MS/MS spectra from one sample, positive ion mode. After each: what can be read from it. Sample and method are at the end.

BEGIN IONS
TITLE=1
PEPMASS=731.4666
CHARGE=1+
57.070 3 C4H9+
71.086 3 C5H11+
81.070 3 C6H9+
95.085 3 C7H11+
97.101 4 C7H13+
109.101 3 C8H13+
125.096 4
135.117 3 C10H15+
163.111 3 C11H15O+
189.112 3 C9H17O4+
227.127 7 C12H19O4+
249.109 50 C12H18NaO4+
250.112 4
297.024 11 C12H9O9+
315.034 7 C12H11O10+
371.097 4 C16H19O10+
427.159 3 C20H27O10+
475.228 10
505.349 6 C28H50NaO6+
543.366 14
544.368 3
731.468 100 C40H68NaO10+ (precursor)
END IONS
Ion formula probably C40H68NaO10+. This ion alone may not settle the call. RT 559 s.

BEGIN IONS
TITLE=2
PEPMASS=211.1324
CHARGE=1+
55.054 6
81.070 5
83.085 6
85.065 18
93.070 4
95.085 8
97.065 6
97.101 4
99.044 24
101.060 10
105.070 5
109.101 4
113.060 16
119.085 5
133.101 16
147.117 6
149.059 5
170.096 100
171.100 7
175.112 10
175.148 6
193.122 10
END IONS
C12H19O3+; most likely C12H18O3 as [M+H]+. No structure assigned. Some main peaks are unassigned, so the spectrum may be mixed. RT 554 s.

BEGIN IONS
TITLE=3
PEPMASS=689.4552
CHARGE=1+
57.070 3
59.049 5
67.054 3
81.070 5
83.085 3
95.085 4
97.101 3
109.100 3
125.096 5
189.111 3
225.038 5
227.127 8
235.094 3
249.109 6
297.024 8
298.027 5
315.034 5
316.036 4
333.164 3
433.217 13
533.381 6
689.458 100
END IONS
By mass alone: 97.101 C7H13+, 95.085 C7H11+, 83.085 C6H11+, 81.070 C6H9+, 67.054 C5H7+, 59.049 C3H7O+, 57.070 C4H9+. No formula scored well. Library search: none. RT 557 s.

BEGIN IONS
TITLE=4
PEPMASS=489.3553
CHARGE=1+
233.115 100 C12H18NaO3+
234.118 7
274.141 6
489.355 55 C28H50NaO5+ (precursor)
END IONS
Ion formula probably C28H50NaO5+. A better scan would help confirm this. RT 553 s.

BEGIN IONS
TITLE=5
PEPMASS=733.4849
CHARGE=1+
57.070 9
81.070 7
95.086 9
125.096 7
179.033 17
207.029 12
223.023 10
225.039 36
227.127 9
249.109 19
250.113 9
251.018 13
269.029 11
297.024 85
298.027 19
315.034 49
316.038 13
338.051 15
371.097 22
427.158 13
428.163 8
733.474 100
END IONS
Ion formula probably C37H74KO11+. This ion alone may not settle the call. RT 558 s.

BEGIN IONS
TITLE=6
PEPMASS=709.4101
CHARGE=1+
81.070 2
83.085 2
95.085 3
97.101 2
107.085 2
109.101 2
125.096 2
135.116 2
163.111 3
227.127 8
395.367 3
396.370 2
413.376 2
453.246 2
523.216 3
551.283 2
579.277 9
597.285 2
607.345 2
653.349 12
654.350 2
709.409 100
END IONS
Neutral losses: C4H8 to 653.349. By mass alone: 163.111 C11H15O+, 135.116 C10H15+, 109.101 C8H13+, 107.085 C8H11+, 97.101 C7H13+, 95.085 C7H11+, 83.085 C6H11+, 81.070 C6H9+. No formula scored well. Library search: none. RT 558 s.

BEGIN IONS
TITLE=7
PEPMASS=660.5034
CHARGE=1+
55.054 15 C4H7+
57.070 18 C4H9+
67.054 13 C5H7+
71.085 17 C5H11+
81.070 17 C6H9+
83.085 27 C6H11+
95.085 19 C7H11+
97.101 61 C7H13+
107.085 17 C8H11+
109.101 14 C8H13+
125.096 91
143.106 15 C8H15O2+
171.101 17 C9H15O3+
189.112 100 C9H17O4+
227.127 74 C12H19O4+
245.138 26 C12H21O5+
313.273 31 C19H37O3+
369.226 61
387.237 62 C20H35O7+
455.372 33 C27H51O5+
483.367 43 C28H51O6+
625.466 40 C36H65O8+ (loss of H2O + NH3)
END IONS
Ion formula probably C36H70NO9+. RT 548 s.

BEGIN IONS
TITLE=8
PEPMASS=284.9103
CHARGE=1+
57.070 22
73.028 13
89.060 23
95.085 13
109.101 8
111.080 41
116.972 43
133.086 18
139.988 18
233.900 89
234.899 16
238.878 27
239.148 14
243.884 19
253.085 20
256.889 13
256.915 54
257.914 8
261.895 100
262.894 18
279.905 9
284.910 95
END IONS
Likely inorganic or metal-containing ion. RT 559 s.

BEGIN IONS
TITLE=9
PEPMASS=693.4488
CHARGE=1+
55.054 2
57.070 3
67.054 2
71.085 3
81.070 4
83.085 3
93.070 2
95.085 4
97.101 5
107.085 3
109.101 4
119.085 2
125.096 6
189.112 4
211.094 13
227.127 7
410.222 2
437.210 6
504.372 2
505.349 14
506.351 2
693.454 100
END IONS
By mass alone: 119.085 C9H11+, 109.101 C8H13+, 107.085 C8H11+, 97.101 C7H13+, 95.085 C7H11+, 93.070 C7H9+, 83.085 C6H11+, 81.070 C6H9+, 71.085 C5H11+, 67.054 C5H7+, 57.070 C4H9+, 55.054 C4H7+. No formula scored well. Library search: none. RT 550 s.

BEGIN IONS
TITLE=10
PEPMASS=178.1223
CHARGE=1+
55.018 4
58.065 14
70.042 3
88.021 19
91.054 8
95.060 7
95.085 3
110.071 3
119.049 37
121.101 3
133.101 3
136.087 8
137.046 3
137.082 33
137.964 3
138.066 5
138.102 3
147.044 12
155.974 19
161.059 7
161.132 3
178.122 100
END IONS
C11H16NO+; most likely C11H16NO as [M]+. No structure assigned. RT 556 s.

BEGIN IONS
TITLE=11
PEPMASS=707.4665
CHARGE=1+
57.070 6 C4H9+
59.049 4 C3H7O+
69.070 3 C5H9+
71.086 5 C5H11+
81.070 6 C6H9+
83.085 4 C6H11+
93.070 3 C7H9+
95.085 6 C7H11+
97.101 6 C7H13+
107.085 4 C8H11+
109.101 5 C8H13+
121.101 4
125.096 5
149.096 3 C10H13O+
211.094 4 C9H16NaO4+
225.109 9 C10H18NaO4+
227.128 5 C12H19O4+
451.228 9
505.354 4 C30H49O6+
519.366 6
663.478 4 C37H68NaO8+ (loss of CO2)
707.472 100 C38H68NaO10+ (precursor)
END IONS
C38H68NaO10+; most likely C38H68O10 as [M+Na]+. No structure assigned. RT 547 s.

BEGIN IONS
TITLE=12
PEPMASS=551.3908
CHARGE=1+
57.070 2 C4H9+
69.070 1 C5H9+
70.027 2
71.085 2 C5H11+
81.070 2 C6H9+
85.101 1 C6H13+
89.060 2
93.070 1 C7H9+
95.085 2 C7H11+
105.070 1 C8H9+
109.101 2 C8H13+
133.086 1
133.101 1 C10H13+
149.096 1 C10H13O+
151.111 1 C10H15O+
211.094 5 C9H16NaO4+
267.120 1 C12H20NaO5+
298.346 4
311.294 1 C20H39O2+
341.306 1 C21H41O3+
533.381 1 C30H54NaO6+ (loss of H2O)
551.392 100 C30H56NaO7+ (precursor)
END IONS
Ion formula probably C30H56NaO7+. RT 547 s.

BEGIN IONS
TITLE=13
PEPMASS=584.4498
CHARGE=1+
57.070 21 C4H9+
71.085 23 C5H11+
81.070 40 C6H9+
93.070 22 C7H9+
95.085 34 C7H11+
99.044 33 C5H7O2+
109.065 32 C7H9O+
109.101 26 C8H13+
111.080 21 C7H11O+
121.101 23
145.101 20 C11H13+
149.096 51 C10H13O+
151.112 27 C10H15O+
155.070 26 C8H11O3+
165.090 22 C10H13O2+
167.106 48 C10H15O2+
183.101 70 C10H15O3+
195.101 31 C11H15O3+
229.107 36 C11H17O5+
255.232 21 C16H31O2+
275.163 26 C17H23O3+
293.174 100 C17H25O4+
END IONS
Ion formula probably C33H62NO7+. RT 556 s.

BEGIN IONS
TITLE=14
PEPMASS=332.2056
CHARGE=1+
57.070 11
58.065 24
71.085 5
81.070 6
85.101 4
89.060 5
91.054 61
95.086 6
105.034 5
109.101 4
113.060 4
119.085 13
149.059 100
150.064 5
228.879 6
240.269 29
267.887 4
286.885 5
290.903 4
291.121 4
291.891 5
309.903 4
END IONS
By mass alone: 119.085 C9H11+, 95.086 C7H11+, 91.054 C7H7+, 81.070 C6H9+, 71.085 C5H11+, 58.065 C3H8N+, 57.070 C4H9+. Often a marker: 91.054 (benzyl or tropylium); isomers are possible. No formula scored well. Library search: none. RT 555 s.

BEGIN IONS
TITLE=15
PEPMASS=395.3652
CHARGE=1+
57.070 16 C4H9+
69.070 18 C5H9+
71.085 17 C5H11+
81.070 44 C6H9+
83.085 13 C6H11+
85.101 13 C6H13+
93.070 11 C7H9+
95.085 27 C7H11+
97.101 14 C7H13+
105.070 16 C8H9+
107.085 14 C8H11+
109.101 16 C8H13+
131.085 10 C10H11+
133.101 29 C10H13+
145.101 47 C11H13+
147.117 28 C11H15+
159.117 46 C12H15+
161.132 12 C12H17+
173.132 16 C13H17+
199.148 12 C15H19+
213.164 12 C16H21+
395.366 100 C29H47+ (precursor)
END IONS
C29H47+; most likely C29H50O2 as [M+H-2H2O]+. No structure assigned. Likely class: Steroids and steroid derivatives. RT 555 s.

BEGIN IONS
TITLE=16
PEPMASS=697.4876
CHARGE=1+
57.070 22 C4H9+
71.086 22 C5H11+
81.070 29 C6H9+
83.085 34 C6H11+
95.085 29 C7H11+
97.101 45 C7H13+
107.085 23 C8H11+
109.101 24 C8H13+
125.096 57
133.101 27 C10H13+
189.112 40 C9H17O4+
227.127 63 C12H19O4+
299.149 23 C15H23O6+
311.294 100 C20H39O2+
312.297 21
313.273 31 C19H37O3+
397.221 20 C21H33O7+
441.247 30 C23H37O8+
455.373 21 C27H51O5+
509.384 24 C30H53O6+
537.380 24 C31H53O7+
679.478 22 C39H67O9+ (loss of H2O)
END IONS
Ion formula probably C39H69O10+. RT 546 s.

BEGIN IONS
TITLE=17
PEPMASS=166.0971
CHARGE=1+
59.061 6 C2H7N2+
81.070 1
83.060 15 C4H7N2+ (loss of C4H5NO)
84.044 6 C4H6NO+ (loss of C4H6N2)
85.040 2
102.956 1
107.060 6 C6H7N2+ (loss of C2H5NO)
107.086 2
109.076 1
122.071 1
124.087 100 C6H10N3+ (loss of C2H2O)
125.071 8 C6H9N2O+ (loss of C2H3N)
125.082 30
125.090 6
125.972 4
126.066 2
142.967 7
148.087 11 C8H10N3+ (loss of H2O)
149.023 1
149.071 4
149.082 3
166.097 49 C8H12N3O+ (precursor)
END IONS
C8H12N3O+; most likely C8H11N3O as [M+H]+. No structure assigned. RT 559 s.
Structure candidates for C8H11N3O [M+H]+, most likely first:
9% N-(2,5-dimethylpyrimidin-4-yl)acetamide, CC(=O)Nc1nc(C)ncc1C (in silico)
4% CC(=O)Nc1cnc(C)nc1C (in silico)
4% CC(=O)Nc1nc(C)cnc1C (in silico)
83% none of these

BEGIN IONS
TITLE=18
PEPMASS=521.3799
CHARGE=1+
57.070 1 C4H9+
69.070 1 C5H9+
71.085 3 C5H11+
81.070 3 C6H9+
83.085 1 C6H11+
89.060 1
93.070 1 C7H9+
95.085 4 C7H11+
99.044 1 C5H7O2+
105.070 1 C8H9+
107.086 1 C8H11+
111.080 2 C7H11O+
121.064 1 C8H9O+
135.116 1 C10H15+
147.116 1 C11H15+
153.090 1 C9H13O2+
159.116 1 C12H15+
209.115 11 C10H18NaO3+
265.141 5 C13H22NaO4+
311.293 5 C20H39O2+
313.276 1
521.381 100 C29H54NaO6+ (precursor)
END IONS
Ion formula probably C29H54NaO6+. RT 549 s.

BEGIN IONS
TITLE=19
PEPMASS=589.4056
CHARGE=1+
67.054 1
71.085 1
79.054 1
81.070 3 C6H9+
95.085 4 C7H11+
97.064 1
107.085 1
109.101 1
121.101 1
123.116 1
125.096 1
233.115 7 C12H18NaO3+
243.135 3 C14H20NaO2+
263.124 1
263.162 5 C14H24NaO3+
307.186 2
315.156 1
333.167 52 C17H26NaO5+
334.171 4
433.325 1
499.374 1
589.405 100 C33H58NaO7+ (precursor)
END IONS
Ion formula probably C33H58NaO7+. A better scan would help confirm this. RT 552 s.

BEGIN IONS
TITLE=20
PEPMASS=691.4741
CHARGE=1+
55.055 3 C4H7+
59.049 3 C3H7O+
69.070 3 C5H9+
71.085 3 C5H11+
81.070 4 C6H9+
83.085 4 C6H11+
95.086 3 C7H11+
97.101 6 C7H13+
107.086 4 C8H11+
109.101 3 C8H13+
125.096 7
183.100 3 C8H16NaO3+
189.112 3 C9H17O4+
209.078 3 C9H14NaO4+
211.094 6 C9H16NaO4+
227.128 6 C12H19O4+
335.182 3 C17H28NaO5+
409.218 5 C20H34NaO7+
435.231 3
503.374 5 C31H51O5+
531.366 4 C30H52NaO6+
691.472 100 C38H68NaO9+ (precursor)
END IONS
Ion formula probably C38H68NaO9+. RT 553 s.

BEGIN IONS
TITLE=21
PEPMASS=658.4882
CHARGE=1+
57.070 15 C4H9+
67.054 15 C5H7+
71.085 14 C5H11+
81.070 13 C6H9+
83.085 21 C6H11+
85.101 10 C6H13+
95.085 78 C7H11+
97.101 35 C7H13+
107.085 11 C8H11+
109.101 22 C8H13+
125.096 50
159.102 13 C8H15O3+
175.096 12 C8H15O4+
189.112 47 C9H17O4+
213.112 21 C11H17O4+
227.127 100 C12H19O4+
367.211 40
385.221 78 C20H33O7+
386.224 11
453.357 35 C27H49O5+
483.368 32 C28H51O6+
623.450 28 C36H63O8+ (loss of H2O + NH3)
END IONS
Ion formula probably C36H68NO9+. RT 558 s.

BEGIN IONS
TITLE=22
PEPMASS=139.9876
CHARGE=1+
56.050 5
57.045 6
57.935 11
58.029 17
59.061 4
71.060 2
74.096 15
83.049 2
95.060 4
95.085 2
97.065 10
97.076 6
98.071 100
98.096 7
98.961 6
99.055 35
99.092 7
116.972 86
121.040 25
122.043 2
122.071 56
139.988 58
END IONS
No formula scored well. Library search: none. RT 555 s.

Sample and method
Source given for the study: built environment
Instrument: Q Exactive
Preparation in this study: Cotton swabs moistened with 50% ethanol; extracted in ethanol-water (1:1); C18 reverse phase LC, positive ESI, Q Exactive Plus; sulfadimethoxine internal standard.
Run details: extract: 50% ethanol; method: C18 positive ESI Q Exactive Plus
Data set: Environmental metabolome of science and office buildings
Tags: built environment
